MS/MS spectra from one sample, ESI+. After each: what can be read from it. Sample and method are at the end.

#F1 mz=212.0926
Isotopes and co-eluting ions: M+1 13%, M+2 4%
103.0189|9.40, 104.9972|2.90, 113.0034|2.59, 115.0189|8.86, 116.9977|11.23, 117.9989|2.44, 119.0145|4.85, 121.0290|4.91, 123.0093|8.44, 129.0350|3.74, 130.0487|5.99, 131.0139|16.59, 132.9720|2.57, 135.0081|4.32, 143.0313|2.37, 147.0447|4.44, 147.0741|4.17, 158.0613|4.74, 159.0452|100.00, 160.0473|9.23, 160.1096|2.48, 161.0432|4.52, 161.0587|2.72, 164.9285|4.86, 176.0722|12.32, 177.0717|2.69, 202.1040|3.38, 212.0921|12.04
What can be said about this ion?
Losses from the precursor: 2 H2O to 176.0722. Candidate ion formulas, none certain: C7H18NO4S+ (43% of fragment height). RT 557 s. CE 14.5.

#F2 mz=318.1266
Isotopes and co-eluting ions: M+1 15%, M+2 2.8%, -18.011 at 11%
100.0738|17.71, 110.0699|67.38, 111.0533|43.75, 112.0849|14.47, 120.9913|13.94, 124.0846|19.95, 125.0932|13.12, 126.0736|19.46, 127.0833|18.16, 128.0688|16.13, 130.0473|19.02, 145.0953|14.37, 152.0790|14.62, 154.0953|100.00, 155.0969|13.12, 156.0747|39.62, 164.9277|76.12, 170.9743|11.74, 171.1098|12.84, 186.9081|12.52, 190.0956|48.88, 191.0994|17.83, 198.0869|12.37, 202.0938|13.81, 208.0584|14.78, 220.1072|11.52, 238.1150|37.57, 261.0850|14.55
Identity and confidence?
Tentative composition C12H20N3O7+. RT 557 s. CE 23.
Chance of each structure for C12H19N3O7 [M+H]+: O=C(O)C(Cc1cnc[nH]1)NC1OC(CO)C(O)C(O)C1O, p=0.17; N-(1-Deoxy-1-fructosyl)histidine, O=C(O)C(Cc1c[nH]cn1)NCC1(O)OC(CO)C(O)C1O, p=0.17; something else, p=0.66
Peak formulas, by exact mass: 110.0699 C5H8N3+; 128.0688 C6H10NO2+; 145.0953 C6H13N2O2+; 154.0953 C7H12N3O+; 156.0747 C6H10N3O2+; 190.0956 C10H12N3O+; 198.0869 C10H14O4+•; 208.0584 C10H10NO4+; 220.1072 C11H14N3O2+

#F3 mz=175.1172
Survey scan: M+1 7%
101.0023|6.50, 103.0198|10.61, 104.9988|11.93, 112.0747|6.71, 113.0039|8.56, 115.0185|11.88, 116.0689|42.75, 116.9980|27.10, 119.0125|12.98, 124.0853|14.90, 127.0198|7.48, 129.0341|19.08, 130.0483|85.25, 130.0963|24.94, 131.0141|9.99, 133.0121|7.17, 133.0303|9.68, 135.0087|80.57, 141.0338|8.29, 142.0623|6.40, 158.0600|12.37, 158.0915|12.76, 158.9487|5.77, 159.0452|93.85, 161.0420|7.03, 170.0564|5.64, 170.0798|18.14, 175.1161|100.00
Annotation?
Tentative composition C6H15N4O2+. Some main peaks are unassigned, so the spectrum may be mixed. RT 557 s. CE 12.

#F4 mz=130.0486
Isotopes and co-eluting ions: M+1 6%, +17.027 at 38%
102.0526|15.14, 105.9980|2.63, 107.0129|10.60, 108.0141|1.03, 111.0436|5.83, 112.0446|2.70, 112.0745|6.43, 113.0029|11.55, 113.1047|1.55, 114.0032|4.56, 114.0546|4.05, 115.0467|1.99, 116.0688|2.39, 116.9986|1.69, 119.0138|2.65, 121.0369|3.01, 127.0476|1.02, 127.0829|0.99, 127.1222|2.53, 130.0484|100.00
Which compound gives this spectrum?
Tentative composition C5H8NO3+. RT 556 s. CE 8.

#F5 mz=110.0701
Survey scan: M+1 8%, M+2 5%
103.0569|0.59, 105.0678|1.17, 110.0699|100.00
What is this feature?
Tentative composition C5H8N3+. A better scan would help confirm this. RT 557 s. CE 6.

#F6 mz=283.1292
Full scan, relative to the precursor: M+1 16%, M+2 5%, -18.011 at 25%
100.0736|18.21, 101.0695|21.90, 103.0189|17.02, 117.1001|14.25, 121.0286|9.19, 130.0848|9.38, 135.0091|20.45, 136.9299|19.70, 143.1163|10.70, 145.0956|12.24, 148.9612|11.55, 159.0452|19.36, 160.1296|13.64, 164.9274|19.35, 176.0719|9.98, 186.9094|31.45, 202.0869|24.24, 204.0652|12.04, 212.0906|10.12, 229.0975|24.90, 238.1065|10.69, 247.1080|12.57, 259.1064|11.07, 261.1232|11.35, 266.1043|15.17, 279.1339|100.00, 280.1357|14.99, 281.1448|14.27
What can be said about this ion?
Likely metal adduct ion. RT 554 s. CE 20.

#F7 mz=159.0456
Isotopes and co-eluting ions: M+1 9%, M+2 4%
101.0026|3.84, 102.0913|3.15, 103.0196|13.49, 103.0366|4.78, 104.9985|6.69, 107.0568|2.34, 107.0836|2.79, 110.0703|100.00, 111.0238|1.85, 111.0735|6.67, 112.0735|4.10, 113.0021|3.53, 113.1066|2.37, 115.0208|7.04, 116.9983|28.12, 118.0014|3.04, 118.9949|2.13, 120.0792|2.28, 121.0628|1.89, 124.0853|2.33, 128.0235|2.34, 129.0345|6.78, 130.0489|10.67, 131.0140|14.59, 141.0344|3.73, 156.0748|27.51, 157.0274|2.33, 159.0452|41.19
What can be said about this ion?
Losses from the precursor: C2H4 to 131.0140, C3H6 to 116.9983. RT 556 s. CE 10.

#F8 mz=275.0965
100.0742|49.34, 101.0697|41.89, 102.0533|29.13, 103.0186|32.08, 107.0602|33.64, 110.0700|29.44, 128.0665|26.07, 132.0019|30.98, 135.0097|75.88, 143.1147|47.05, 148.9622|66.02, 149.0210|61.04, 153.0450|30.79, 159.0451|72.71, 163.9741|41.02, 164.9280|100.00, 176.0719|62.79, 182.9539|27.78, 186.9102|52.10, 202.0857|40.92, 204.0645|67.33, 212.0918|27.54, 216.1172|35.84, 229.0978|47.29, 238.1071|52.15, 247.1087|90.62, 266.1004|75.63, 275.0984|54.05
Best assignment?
Fragments with one fitting formula: 110.0700 C5H8N3+, 102.0533 C4H8NO2+, 101.0697 C4H9N2O+. RT 552 s. CE 20.

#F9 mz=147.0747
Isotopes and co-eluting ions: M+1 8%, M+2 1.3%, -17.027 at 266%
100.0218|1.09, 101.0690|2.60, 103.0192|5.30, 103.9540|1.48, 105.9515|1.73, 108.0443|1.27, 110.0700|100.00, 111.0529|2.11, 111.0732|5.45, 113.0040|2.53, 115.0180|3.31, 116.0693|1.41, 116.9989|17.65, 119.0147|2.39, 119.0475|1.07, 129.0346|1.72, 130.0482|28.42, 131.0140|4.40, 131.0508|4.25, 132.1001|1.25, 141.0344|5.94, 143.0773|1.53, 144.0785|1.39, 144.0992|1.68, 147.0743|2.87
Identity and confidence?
Tentative composition C5H11N2O3+. Another ion of the same compound would help confirm this. RT 558 s. CE 9.3.

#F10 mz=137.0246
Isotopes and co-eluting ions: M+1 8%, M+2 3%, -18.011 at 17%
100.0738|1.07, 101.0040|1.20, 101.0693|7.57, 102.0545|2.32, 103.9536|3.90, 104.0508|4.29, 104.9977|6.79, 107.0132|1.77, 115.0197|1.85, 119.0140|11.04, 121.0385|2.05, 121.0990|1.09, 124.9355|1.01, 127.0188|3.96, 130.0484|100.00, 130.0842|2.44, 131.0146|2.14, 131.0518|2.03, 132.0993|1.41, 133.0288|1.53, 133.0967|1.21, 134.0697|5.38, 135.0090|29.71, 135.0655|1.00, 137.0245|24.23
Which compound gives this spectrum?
Losses from the precursor: H2O to 119.0140. RT 544 s. CE 8.5.

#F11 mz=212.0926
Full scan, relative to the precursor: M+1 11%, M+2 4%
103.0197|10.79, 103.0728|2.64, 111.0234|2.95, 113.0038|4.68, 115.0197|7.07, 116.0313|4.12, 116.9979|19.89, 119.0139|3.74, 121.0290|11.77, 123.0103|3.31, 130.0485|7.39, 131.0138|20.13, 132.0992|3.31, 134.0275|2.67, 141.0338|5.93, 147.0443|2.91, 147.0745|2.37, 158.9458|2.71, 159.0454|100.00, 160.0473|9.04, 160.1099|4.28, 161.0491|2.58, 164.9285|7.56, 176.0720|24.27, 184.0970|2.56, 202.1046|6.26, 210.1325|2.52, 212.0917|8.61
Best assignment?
Losses from the precursor: 2 H2O to 176.0720, C3H9NO2 to 121.0290. Candidate ion formulas, none certain: C7H18NO4S+ (45% of fragment height). RT 548 s. CE 14.5.

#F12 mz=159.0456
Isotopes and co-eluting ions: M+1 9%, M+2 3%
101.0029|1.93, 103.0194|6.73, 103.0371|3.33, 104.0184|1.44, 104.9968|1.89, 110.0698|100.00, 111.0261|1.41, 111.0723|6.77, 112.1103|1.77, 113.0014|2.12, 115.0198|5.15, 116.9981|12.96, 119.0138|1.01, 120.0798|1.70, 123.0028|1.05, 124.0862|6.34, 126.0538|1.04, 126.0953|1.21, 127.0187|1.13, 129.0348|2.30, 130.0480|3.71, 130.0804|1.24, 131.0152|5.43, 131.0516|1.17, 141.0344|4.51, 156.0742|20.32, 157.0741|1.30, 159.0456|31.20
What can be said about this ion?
Losses from the precursor: C3H6 to 116.9981. Fragments with one fitting formula: 110.0698 C5H8N3+. RT 548 s. CE 10.

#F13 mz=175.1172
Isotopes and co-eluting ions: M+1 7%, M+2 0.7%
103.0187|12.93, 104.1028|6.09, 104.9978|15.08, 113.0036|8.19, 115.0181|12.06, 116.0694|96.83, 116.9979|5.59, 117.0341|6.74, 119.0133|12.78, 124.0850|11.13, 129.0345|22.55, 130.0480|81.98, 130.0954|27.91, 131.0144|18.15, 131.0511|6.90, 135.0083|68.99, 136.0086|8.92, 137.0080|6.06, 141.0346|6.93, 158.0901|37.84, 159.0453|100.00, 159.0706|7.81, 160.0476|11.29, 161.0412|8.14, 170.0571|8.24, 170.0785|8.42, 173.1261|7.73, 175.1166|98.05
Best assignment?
Tentative composition C6H15N4O2+. RT 548 s. CE 12.

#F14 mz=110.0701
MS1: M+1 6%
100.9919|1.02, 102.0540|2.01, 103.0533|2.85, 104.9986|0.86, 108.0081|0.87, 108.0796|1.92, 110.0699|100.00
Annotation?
Tentative composition C5H8N3+. A better scan would help confirm this. RT 548 s. CE 6.

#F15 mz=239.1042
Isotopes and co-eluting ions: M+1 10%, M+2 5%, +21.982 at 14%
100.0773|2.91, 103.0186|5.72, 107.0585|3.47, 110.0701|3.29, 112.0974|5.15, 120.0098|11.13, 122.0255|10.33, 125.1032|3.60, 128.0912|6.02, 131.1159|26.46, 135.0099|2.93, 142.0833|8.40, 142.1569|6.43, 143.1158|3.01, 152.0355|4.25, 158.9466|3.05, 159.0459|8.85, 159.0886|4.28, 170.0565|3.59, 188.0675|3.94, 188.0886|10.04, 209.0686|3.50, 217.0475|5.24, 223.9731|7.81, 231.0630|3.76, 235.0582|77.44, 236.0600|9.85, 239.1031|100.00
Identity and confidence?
Composition C8H19N2O4S+; not identified further. A better scan would help confirm this. RT 557 s. CE 17.

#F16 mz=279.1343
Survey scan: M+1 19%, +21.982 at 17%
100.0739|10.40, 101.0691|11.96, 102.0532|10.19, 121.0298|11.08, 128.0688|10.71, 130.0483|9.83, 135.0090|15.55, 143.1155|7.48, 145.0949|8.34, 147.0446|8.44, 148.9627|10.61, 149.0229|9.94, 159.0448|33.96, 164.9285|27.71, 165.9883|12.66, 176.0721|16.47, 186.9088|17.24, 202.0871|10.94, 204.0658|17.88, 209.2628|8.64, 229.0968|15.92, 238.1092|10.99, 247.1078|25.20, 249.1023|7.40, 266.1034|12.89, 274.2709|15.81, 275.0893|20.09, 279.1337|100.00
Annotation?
Losses from the precursor: CH4O to 247.1078. Fragments with one fitting formula: 130.0483 C5H8NO3+, 102.0532 C4H8NO2+. RT 553 s. CE 20.

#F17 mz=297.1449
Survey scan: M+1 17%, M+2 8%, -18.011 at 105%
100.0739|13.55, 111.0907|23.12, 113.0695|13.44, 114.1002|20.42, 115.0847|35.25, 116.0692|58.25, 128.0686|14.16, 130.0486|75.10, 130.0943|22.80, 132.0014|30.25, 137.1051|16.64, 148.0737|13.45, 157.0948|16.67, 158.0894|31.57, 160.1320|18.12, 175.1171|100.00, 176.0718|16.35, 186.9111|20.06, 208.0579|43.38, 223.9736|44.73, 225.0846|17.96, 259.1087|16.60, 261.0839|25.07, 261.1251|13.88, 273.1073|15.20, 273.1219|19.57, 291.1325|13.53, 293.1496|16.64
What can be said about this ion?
Fragments with one fitting formula: 130.0486 C5H8NO3+, 116.0692 C5H10NO2+, 115.0847 C5H11N2O+, 113.0695 C5H9N2O+, 111.0907 C6H11N2+. RT 553 s. CE 21.

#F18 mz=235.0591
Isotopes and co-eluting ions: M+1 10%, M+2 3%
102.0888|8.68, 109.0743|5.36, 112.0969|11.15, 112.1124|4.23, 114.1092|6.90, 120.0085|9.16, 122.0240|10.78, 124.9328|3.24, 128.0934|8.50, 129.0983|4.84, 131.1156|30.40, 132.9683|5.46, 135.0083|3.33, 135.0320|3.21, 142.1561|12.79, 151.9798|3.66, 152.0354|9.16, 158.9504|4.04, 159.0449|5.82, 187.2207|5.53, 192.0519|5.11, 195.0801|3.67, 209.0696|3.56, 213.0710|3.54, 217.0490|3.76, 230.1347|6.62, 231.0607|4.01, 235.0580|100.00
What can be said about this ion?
Losses from the precursor: H2O to 217.0490. RT 556 s. CE 16.

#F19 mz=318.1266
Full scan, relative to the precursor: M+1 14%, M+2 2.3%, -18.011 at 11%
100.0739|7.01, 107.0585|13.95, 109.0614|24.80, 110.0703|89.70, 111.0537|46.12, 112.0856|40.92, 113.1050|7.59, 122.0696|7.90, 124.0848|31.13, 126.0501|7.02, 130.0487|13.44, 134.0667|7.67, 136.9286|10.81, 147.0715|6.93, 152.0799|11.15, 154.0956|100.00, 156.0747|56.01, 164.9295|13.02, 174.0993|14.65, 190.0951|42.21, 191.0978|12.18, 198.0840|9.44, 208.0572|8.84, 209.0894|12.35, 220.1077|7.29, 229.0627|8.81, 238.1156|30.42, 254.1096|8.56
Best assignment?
Tentative composition C12H20N3O7+. RT 548 s. CE 23.
Chance of each structure for C12H19N3O7 [M+H]+: O=C(O)C(Cc1cnc[nH]1)NC1OC(CO)C(O)C(O)C1O, p=0.18; N-(1-Deoxy-1-fructosyl)histidine, O=C(O)C(Cc1c[nH]cn1)NCC1(O)OC(CO)C(O)C1O, p=0.17; something else, p=0.65
Peak formulas, by exact mass: 100.0739 C5H10NO+; 107.0585 C6H7N2+; 110.0703 C5H8N3+; 111.0537 C5H7N2O+; 112.0856 C5H10N3+; 122.0696 C6H8N3+; 130.0487 C5H8NO3+; 152.0799 C7H10N3O+; 154.0956 C7H12N3O+; 156.0747 C6H10N3O2+; 190.0951 C10H12N3O+; 209.0894 C10H13N2O3+; 238.1156 C11H16N3O3+

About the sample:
Source: Homo sapiens
Acquired on: Agilent 6550 QTOF
Method: HILIC positive mode
Material: follicular fluid
Clinical group: unexplained infertility
Sample: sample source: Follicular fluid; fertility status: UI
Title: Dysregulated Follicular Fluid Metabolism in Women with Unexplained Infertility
